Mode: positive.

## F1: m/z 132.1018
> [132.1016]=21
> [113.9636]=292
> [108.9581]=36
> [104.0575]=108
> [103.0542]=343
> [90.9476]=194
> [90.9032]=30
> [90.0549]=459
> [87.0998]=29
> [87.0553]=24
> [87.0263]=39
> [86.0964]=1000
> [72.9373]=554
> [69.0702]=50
C6H14NO2+; most likely C6H13NO2 as [M+H]+. No structure assigned. Retention 33 s.

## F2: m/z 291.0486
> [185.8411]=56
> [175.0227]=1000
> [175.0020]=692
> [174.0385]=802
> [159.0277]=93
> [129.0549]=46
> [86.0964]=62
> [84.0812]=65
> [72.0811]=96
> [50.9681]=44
By mass alone: 86.0964 C5H12N+, 84.0812 C5H10N+, 72.0811 C4H10N+. Ranked ion formulas (unconfirmed): C8H12N4O6P+ (score 0.36, explains 90%). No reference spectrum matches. Retention 33 s.

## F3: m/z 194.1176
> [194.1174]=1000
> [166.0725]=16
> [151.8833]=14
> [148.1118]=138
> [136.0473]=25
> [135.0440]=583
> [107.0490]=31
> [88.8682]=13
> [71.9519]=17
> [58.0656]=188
[M]+ of C11H16NO2; best candidate, uncertain: (4-carboxyphenyl)methyl-trimethylazanium, C[N+](C)(C)Cc1ccc(C(=O)O)cc1. (p = 0.56). Retention 40 s.
Annotated peaks: 58.0656 C3H8N+ | 107.0490 C7H7O+ loss of C4H9NO | 135.0440 C8H7O2+ loss of C3H9N | 148.1118 C10H14N+ loss of CH2O2 | 194.1174 C11H16NO2+ (precursor)
Ranked candidates for C11H16NO2 [M]+: (4-carboxyphenyl)methyl-trimethylazanium, C[N+](C)(C)Cc1ccc(C(=O)O)cc1, p=0.56 | (3-carboxyphenyl)methyl-trimethylazanium, C[N+](C)(C)Cc1cccc(C(=O)O)c1, p=0.06 | something else, p=0.38

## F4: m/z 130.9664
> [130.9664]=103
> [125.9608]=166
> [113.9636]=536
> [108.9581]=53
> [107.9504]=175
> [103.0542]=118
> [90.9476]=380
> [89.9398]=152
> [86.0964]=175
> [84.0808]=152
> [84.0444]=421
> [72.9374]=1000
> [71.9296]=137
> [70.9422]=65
Likely iron adduct ion: FeC2H5NO2+. (p = 0.97). Retention 42 s.

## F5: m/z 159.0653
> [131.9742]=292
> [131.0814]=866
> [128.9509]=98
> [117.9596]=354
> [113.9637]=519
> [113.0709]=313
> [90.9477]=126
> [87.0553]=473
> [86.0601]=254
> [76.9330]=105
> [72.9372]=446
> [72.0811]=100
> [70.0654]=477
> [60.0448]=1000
By mass alone: 113.0709 C5H9N2O+, 87.0553 C3H7N2O+, 86.0601 C4H8NO+. No confident formula. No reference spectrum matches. Retention 45 s.

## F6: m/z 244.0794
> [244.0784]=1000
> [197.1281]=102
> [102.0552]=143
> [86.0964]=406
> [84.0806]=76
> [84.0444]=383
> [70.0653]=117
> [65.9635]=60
Best ion formula, uncertain: C8H15NNaO6+. A better scan would help confirm this. (p = 0.65). Retention 46 s.
Annotated peaks: 70.0653 C4H8N+ | 84.0444 C4H6NO+ | 84.0806 C5H10N+ | 86.0964 C5H12N+ | 102.0552 C4H8NO2+ | 244.0784 C8H15NNaO6+ (precursor)

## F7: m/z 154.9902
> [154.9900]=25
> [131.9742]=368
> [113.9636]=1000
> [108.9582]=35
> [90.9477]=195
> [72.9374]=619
Reads as inorganic or metal-containing ion. (p = 0.80). Retention 48 s.

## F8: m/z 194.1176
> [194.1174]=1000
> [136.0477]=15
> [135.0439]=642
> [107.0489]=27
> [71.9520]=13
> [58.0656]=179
[M]+ of C11H16NO2; best candidate, uncertain: (4-carboxyphenyl)methyl-trimethylazanium, C[N+](C)(C)Cc1ccc(C(=O)O)cc1. (p = 0.58). Retention 50 s.
Annotated peaks: 58.0656 C3H8N+ | 107.0489 C7H7O+ loss of C4H9NO | 135.0439 C8H7O2+ loss of C3H9N | 194.1174 C11H16NO2+ (precursor)
Ranked candidates for C11H16NO2 [M]+: (4-carboxyphenyl)methyl-trimethylazanium, C[N+](C)(C)Cc1ccc(C(=O)O)cc1, p=0.58 | (3-carboxyphenyl)methyl-trimethylazanium, C[N+](C)(C)Cc1cccc(C(=O)O)c1, p=0.06 | something else, p=0.36

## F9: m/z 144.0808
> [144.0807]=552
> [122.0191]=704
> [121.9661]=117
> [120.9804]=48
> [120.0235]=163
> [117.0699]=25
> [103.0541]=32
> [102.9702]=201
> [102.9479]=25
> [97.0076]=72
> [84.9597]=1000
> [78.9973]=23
Best ion formula, uncertain: C10H10N+. May be an in-source fragment. Much of the strong signal is not assigned to this ion. Retention 51 s.

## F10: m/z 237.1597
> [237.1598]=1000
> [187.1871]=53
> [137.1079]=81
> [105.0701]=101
C13H21N2O2+; most likely C13H20N2O2 as [M+H]+. No structure assigned. (p = 0.72). Retention 52 s.
Annotated peaks: 105.0701 C8H9+ | 137.1079 C8H13N2+ | 237.1598 C13H21N2O2+ (precursor)
Ranked candidates for C13H20N2O2 [M+H]+: tert-butyl N-[(3-methylphenyl)methylamino]carbamate, Cc1cccc(CNNC(=O)OC(C)(C)C)c1, p=0.10 | something else, p=0.90

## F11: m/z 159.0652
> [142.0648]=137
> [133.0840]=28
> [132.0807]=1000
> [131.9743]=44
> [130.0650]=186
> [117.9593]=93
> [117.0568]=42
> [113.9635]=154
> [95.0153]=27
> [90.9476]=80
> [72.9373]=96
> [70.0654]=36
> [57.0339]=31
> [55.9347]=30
Best ion formula, uncertain: C7H11O4+. A better scan would help confirm this. Retention 55 s.

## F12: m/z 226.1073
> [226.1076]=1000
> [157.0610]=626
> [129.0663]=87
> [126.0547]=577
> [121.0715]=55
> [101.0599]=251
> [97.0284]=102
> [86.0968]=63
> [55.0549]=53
Best ion formula, uncertain: C11H16NO4+. (p = 0.63). Retention 56 s.
Annotated peaks: 55.0549 C4H7+ | 86.0968 C5H12N+ | 97.0284 C5H5O2+ | 101.0599 C5H9O2+ | 126.0547 C6H8NO2+ | 226.1076 C11H16NO4+ (precursor)
Ranked candidates for C11H15NO4 [M+H]+: 5-(3-hydroxy-2-methyl-4-oxo-1-pyridinyl)pentanoic acid, Cc1c(O)c(=O)ccn1CCCCC(=O)O, p=0.35 | something else, p=0.65

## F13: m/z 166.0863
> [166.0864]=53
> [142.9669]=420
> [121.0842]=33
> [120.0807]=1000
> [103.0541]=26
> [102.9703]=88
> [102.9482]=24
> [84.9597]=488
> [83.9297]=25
Likely Phenylalanine, NC(Cc1ccccc1)C(=O)O (C9H11NO2, [M+H]+). Likely class: Carboxylic acids and derivatives. (p = 0.86). Retention 60 s.
Annotated peaks: 120.0807 C8H10N+ phenylalanine immonium | 166.0864 C9H12NO2+ (precursor)
Ranked candidates for C9H11NO2 [M+H]+: Phenylalanine, NC(Cc1ccccc1)C(=O)O, p=0.86 | something else, p=0.14

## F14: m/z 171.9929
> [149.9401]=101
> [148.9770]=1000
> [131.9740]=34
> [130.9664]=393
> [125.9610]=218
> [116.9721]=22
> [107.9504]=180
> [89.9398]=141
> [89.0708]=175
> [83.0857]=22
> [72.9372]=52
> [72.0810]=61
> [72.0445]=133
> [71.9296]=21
Reads as inorganic or metal-containing ion. (p = 0.80). Retention 60 s.

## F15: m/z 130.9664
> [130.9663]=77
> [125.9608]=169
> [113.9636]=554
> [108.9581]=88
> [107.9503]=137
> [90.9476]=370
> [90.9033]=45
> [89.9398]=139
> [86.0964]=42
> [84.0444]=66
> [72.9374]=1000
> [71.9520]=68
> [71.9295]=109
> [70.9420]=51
Reads as inorganic or metal-containing ion. (p = 0.80). Retention 62 s.

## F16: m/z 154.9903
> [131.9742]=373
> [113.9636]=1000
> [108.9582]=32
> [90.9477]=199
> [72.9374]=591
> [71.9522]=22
Reads as inorganic or metal-containing ion. (p = 0.80). Retention 69 s.

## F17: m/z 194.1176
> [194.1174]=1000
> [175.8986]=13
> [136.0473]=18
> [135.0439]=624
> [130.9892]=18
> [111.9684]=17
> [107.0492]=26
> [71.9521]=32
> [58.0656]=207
[M]+ of C11H16NO2; best candidate, uncertain: (4-carboxyphenyl)methyl-trimethylazanium, C[N+](C)(C)Cc1ccc(C(=O)O)cc1. (p = 0.58). Retention 71 s.
Annotated peaks: 58.0656 C3H8N+ | 107.0492 C7H7O+ loss of C4H9NO | 135.0439 C8H7O2+ loss of C3H9N | 194.1174 C11H16NO2+ (precursor)
Ranked candidates for C11H16NO2 [M]+: (4-carboxyphenyl)methyl-trimethylazanium, C[N+](C)(C)Cc1ccc(C(=O)O)cc1, p=0.58 | (3-carboxyphenyl)methyl-trimethylazanium, C[N+](C)(C)Cc1cccc(C(=O)O)c1, p=0.06 | something else, p=0.36

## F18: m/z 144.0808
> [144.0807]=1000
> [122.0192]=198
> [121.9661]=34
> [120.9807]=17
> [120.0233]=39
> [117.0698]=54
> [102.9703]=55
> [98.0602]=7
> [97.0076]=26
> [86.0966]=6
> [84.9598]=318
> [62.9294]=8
Reads as inorganic or metal-containing ion. A better scan would help confirm this. (p = 0.77). Retention 71 s.

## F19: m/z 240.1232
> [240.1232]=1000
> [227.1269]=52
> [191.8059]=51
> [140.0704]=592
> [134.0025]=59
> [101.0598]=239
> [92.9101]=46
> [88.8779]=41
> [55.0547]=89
Best ion formula, uncertain: C12H18NO4+. (p = 0.58). Retention 72 s.
Annotated peaks: 55.0547 C4H7+ | 101.0598 C5H9O2+ | 140.0704 C7H10NO2+ | 240.1232 C12H18NO4+ (precursor)

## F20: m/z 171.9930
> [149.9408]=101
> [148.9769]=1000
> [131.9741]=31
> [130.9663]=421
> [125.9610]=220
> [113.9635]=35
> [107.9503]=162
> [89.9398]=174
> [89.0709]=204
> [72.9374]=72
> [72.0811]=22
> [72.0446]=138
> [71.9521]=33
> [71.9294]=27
Reads as inorganic or metal-containing ion. (p = 0.80). Retention 73 s.

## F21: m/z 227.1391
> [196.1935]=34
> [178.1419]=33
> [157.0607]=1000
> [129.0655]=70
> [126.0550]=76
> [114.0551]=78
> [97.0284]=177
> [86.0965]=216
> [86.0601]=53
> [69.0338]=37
[M+H]+ of C11H18N2O3; best candidate, uncertain: pentobarbital, CCCC(C)C1(CC)C(=O)NC(=O)NC1=O. (p = 0.61). Retention 76 s.
Annotated peaks: 86.0601 C4H8NO+ | 86.0965 C5H12N+ | 97.0284 C5H5O2+ | 114.0551 C5H8NO2+ | 126.0550 C6H8NO2+ | 129.0655 C5H9N2O2+ loss of C6H10O | 157.0607 C6H9N2O3+ loss of C5H10
Ranked candidates for C11H18N2O3 [M+H]+: pentobarbital, CCCC(C)C1(CC)C(=O)NC(=O)NC1=O, p=0.61 | Amobarbital, CCC1(CCC(C)C)C(=O)N=C(O)NC1=O, p=0.14 | 5-ethyl-5-pentan-3-yl-1,3-diazinane-2,4,6-trione, CCC(CC)C1(CC)C(=O)NC(=O)NC1=O, p=0.08 | something else, p=0.17

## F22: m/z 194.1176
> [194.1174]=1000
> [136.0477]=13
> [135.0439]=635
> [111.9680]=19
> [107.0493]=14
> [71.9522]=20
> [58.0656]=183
[M]+ of C11H16NO2; best candidate, uncertain: (4-carboxyphenyl)methyl-trimethylazanium, C[N+](C)(C)Cc1ccc(C(=O)O)cc1. (p = 0.58). Retention 81 s.
Annotated peaks: 58.0656 C3H8N+ | 135.0439 C8H7O2+ loss of C3H9N | 194.1174 C11H16NO2+ (precursor)
Ranked candidates for C11H16NO2 [M]+: (4-carboxyphenyl)methyl-trimethylazanium, C[N+](C)(C)Cc1ccc(C(=O)O)cc1, p=0.58 | (3-carboxyphenyl)methyl-trimethylazanium, C[N+](C)(C)Cc1cccc(C(=O)O)c1, p=0.06 | something else, p=0.36

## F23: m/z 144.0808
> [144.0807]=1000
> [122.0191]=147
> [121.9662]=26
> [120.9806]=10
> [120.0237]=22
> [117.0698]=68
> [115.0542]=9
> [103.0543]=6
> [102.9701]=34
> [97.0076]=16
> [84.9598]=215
Reads as inorganic or metal-containing ion. A better scan would help confirm this. (p = 0.78). Retention 82 s.

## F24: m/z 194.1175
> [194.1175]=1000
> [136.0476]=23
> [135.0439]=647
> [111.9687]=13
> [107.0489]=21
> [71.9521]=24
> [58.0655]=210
[M]+ of C11H16NO2; best candidate, uncertain: (4-carboxyphenyl)methyl-trimethylazanium, C[N+](C)(C)Cc1ccc(C(=O)O)cc1. (p = 0.58). Retention 91 s.
Annotated peaks: 58.0655 C3H8N+ | 135.0439 C8H7O2+ loss of C3H9N | 194.1175 C11H16NO2+ (precursor)
Ranked candidates for C11H16NO2 [M]+: (4-carboxyphenyl)methyl-trimethylazanium, C[N+](C)(C)Cc1ccc(C(=O)O)cc1, p=0.58 | (3-carboxyphenyl)methyl-trimethylazanium, C[N+](C)(C)Cc1cccc(C(=O)O)c1, p=0.06 | something else, p=0.36

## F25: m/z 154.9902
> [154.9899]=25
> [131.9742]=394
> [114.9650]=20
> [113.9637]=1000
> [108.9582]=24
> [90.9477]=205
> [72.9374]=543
Reads as inorganic or metal-containing ion. (p = 0.80). Retention 92 s.

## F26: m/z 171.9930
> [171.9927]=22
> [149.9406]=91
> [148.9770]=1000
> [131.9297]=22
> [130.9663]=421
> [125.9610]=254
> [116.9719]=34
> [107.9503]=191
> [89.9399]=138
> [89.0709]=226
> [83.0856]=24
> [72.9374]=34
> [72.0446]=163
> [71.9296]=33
Reads as inorganic or metal-containing ion. (p = 0.80). Retention 97 s.

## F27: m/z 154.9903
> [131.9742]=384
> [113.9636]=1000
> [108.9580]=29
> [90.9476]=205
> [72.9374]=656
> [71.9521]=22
Reads as inorganic or metal-containing ion. (p = 0.80). Retention 103 s.

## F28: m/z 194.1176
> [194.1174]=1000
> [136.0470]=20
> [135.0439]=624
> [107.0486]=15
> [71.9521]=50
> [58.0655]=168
[M]+ of C11H16NO2; best candidate, uncertain: (4-carboxyphenyl)methyl-trimethylazanium, C[N+](C)(C)Cc1ccc(C(=O)O)cc1. (p = 0.58). Retention 111 s.
Annotated peaks: 58.0655 C3H8N+ | 135.0439 C8H7O2+ loss of C3H9N | 194.1174 C11H16NO2+ (precursor)
Ranked candidates for C11H16NO2 [M]+: (4-carboxyphenyl)methyl-trimethylazanium, C[N+](C)(C)Cc1ccc(C(=O)O)cc1, p=0.58 | (3-carboxyphenyl)methyl-trimethylazanium, C[N+](C)(C)Cc1cccc(C(=O)O)c1, p=0.06 | something else, p=0.36

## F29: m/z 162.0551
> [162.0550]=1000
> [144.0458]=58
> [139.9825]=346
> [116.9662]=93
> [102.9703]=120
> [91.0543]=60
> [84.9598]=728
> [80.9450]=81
Composition C9H8NO2+; not identified further. May be an in-source fragment. Much of the strong signal is not assigned to this ion. Retention 118 s.

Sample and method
Source: Rattus
Acquired on: Q Exactive
Preparation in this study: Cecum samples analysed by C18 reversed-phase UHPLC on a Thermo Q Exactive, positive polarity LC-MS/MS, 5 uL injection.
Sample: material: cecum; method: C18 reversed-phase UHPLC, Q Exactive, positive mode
Title: SEED - Rat Cecum
Keywords: SEED, CMI, rat, cecum
Accession: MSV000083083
